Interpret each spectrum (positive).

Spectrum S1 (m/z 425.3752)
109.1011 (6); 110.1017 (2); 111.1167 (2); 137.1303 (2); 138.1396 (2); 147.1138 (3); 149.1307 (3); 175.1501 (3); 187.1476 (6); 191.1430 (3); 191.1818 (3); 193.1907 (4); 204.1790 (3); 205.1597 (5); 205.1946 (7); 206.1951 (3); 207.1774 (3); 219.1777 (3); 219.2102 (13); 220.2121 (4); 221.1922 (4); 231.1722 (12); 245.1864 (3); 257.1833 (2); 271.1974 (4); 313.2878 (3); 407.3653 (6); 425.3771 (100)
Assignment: Ion formula probably C30H49O+. Retention time: 486 s.
Assigned peaks: m/z 109.1011 C8H13+; m/z 111.1167 C8H15+; m/z 149.1307 C11H17+; m/z 187.1476 C14H19+; m/z 191.1430 C13H19O+; m/z 205.1597 C14H21O+; m/z 205.1946 C15H25+; m/z 219.2102 C16H27+; m/z 221.1922 C15H25O+; m/z 231.1722 C16H23O+; m/z 313.2878 C23H37+; m/z 407.3653 C30H47+ (loss of H2O); m/z 425.3771 C30H49O+ precursor

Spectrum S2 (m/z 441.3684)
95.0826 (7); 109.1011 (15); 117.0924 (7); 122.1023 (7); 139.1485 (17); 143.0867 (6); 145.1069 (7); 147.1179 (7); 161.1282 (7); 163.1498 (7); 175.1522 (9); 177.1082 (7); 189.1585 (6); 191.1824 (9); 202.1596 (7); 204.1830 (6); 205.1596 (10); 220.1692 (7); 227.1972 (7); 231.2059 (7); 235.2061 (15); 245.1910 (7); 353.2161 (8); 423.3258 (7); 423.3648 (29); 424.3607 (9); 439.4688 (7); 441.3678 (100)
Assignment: Ion formula probably C30H49O2+. This scan alone may not settle the call. Retention time: 473 s.

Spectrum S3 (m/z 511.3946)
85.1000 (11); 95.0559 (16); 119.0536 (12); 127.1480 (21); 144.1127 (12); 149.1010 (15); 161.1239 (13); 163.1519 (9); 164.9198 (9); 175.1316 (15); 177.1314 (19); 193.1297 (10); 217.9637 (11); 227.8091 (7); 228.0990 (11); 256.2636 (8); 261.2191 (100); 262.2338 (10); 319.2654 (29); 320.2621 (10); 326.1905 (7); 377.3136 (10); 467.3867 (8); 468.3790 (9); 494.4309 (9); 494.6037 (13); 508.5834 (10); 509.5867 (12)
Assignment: Fragments with one fitting formula: 127.1480 C9H19+, 85.1000 C6H13+. Retention time: 479 s.

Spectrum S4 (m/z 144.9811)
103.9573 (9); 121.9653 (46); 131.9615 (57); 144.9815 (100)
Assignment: Probably not a sample metabolite as such: iron adduct ion, FeC3H7NO2+. This scan alone may not settle the call. Retention time: 521 s.

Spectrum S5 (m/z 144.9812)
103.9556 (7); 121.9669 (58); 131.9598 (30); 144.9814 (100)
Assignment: Reads as inorganic or metal-containing ion. Retention time: 517 s.

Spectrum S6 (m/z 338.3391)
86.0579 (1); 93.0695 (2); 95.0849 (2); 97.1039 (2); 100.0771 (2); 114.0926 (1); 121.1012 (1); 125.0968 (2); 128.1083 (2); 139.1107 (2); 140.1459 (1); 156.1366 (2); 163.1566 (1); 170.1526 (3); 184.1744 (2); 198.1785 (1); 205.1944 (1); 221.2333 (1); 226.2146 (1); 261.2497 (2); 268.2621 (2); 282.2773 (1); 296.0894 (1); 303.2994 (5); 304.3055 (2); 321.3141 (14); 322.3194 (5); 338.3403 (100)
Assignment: Likely the lipid FA 22:1 amide (C22H43NO, [M+H]+). Retention time: 504 s.
Assigned peaks: m/z 93.0695 C7H9+; m/z 95.0849 C7H11+; m/z 100.0771 C5H10NO+; m/z 114.0926 C6H12NO+; m/z 121.1012 C9H13+; m/z 125.0968 C8H13O+; m/z 128.1083 C7H14NO+; m/z 139.1107 C9H15O+; m/z 156.1366 C9H18NO+; m/z 170.1526 C10H20NO+; m/z 226.2146 C14H28NO+; m/z 268.2621 C17H34NO+ (loss of C5H10); m/z 282.2773 C18H36NO+ (loss of C4H8); m/z 321.3141 C22H41O+ (loss of NH3); m/z 338.3403 C22H44NO+ precursor

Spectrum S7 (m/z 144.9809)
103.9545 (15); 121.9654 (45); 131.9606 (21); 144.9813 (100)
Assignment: Reads as inorganic or metal-containing ion. Retention time: 515 s.

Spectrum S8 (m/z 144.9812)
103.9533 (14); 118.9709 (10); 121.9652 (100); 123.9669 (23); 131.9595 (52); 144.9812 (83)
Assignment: Reads as inorganic or metal-containing ion. Retention time: 479 s.

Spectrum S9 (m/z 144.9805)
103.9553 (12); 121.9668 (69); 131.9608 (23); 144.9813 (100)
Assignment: Reads as inorganic or metal-containing ion. Retention time: 478 s.

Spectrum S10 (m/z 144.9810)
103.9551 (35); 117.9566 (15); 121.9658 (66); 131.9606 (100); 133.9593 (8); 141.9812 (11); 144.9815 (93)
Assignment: Reads as inorganic or metal-containing ion. Retention time: 473 s.

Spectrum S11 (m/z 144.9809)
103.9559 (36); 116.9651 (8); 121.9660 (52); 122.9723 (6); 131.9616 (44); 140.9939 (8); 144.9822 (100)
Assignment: Reads as inorganic or metal-containing ion. Retention time: 477 s.

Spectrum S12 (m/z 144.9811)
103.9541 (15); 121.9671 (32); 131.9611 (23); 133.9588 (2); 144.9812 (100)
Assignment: Reads as inorganic or metal-containing ion. Retention time: 511 s.

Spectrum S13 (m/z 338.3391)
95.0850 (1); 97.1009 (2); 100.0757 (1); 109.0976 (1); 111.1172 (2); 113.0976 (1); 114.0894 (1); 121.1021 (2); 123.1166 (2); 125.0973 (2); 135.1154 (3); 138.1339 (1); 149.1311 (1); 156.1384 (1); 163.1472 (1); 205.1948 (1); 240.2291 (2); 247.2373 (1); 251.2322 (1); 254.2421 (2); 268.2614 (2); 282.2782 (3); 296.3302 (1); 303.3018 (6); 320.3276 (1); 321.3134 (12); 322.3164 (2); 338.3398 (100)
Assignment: Likely formula C22H43NO ([M+H]+, ion C22H44NO+). Retention time: 502 s.
Assigned peaks: m/z 95.0850 C7H11+; m/z 97.1009 C7H13+; m/z 100.0757 C5H10NO+; m/z 111.1172 C8H15+; m/z 113.0976 C7H13O+; m/z 114.0894 C6H12NO+; m/z 121.1021 C9H13+; m/z 123.1166 C9H15+; m/z 125.0973 C8H13O+; m/z 135.1154 C10H15+; m/z 149.1311 C11H17+; m/z 156.1384 C9H18NO+; m/z 163.1472 C12H19+; m/z 240.2291 C15H30NO+ (loss of C7H14); m/z 268.2614 C17H34NO+ (loss of C5H10); m/z 282.2782 C18H36NO+ (loss of C4H8); m/z 296.3302 C20H42N+ (loss of C2H2O); m/z 303.3018 C22H39+ (loss of H2O + NH3); m/z 320.3276 C22H42N+ (loss of H2O); m/z 321.3134 C22H41O+ (loss of NH3); m/z 338.3398 C22H44NO+ precursor

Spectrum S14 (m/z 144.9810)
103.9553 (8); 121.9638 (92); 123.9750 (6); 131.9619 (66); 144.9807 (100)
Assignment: Reads as inorganic or metal-containing ion. Retention time: 514 s.

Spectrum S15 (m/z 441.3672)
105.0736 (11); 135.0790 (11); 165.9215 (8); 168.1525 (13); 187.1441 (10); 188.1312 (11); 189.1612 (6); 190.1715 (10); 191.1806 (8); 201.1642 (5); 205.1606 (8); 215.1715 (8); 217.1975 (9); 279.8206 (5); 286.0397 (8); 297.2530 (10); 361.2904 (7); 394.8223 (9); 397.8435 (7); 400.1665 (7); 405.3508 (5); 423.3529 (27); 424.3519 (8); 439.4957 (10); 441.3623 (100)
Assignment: Losses from the precursor: H2O to 423.3529. Ranked ion formulas (unconfirmed): C25H49N2O4+ 0.69. Top candidate: [M+H]+ of C25H48N2O4. If C25H49N2O4+: assigned ions: 423.3529 C25H47N2O3+, 405.3508 C25H45N2O2+, 297.2530 C17H33N2O2+, 205.1606 C14H21O+, 201.1642 C15H21+, 191.1806 C14H23+, 189.1612 C9H21N2O2+, 187.1441 C9H19N2O2+, 135.0790 C9H11O+. Retention time: 480 s.

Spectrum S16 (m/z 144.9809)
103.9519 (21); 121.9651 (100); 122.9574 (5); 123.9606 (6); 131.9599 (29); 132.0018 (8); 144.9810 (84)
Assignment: Probably not a sample metabolite as such: iron adduct ion, FeC3H7NO2+. This scan alone may not settle the call. Retention time: 481 s.

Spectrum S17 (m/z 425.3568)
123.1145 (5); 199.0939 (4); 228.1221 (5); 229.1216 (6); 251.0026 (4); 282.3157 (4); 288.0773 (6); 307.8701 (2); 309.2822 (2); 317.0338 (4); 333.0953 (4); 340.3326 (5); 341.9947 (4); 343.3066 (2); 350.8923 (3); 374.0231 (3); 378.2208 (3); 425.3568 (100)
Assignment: Ion formula C24H50NaO4+; adduct and structure open. This ion alone may not settle the call. Retention time: 518 s.

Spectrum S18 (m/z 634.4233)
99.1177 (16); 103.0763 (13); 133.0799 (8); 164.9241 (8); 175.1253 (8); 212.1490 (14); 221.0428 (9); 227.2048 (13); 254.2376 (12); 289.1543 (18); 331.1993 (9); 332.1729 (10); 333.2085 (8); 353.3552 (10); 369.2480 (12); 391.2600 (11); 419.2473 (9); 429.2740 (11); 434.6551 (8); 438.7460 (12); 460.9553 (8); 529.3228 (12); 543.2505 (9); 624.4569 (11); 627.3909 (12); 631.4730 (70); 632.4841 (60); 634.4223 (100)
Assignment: Fragments with one fitting formula: 99.1177 C7H15+. Retention time: 482 s.

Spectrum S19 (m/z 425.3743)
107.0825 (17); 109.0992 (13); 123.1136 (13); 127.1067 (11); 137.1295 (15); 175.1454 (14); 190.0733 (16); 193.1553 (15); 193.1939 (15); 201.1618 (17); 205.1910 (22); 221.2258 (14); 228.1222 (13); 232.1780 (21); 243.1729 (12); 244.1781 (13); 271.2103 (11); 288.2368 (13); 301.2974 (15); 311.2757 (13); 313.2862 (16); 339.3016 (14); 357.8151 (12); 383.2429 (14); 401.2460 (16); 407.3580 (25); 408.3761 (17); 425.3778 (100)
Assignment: Ion formula C30H49O+; adduct and structure open. This scan alone may not settle the call. Retention time: 493 s.

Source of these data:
Source: Homo sapiens
Acquired on: maXis
Preparation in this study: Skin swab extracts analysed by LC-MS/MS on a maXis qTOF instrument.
Material: skin swab extract
Data set: skin swabs
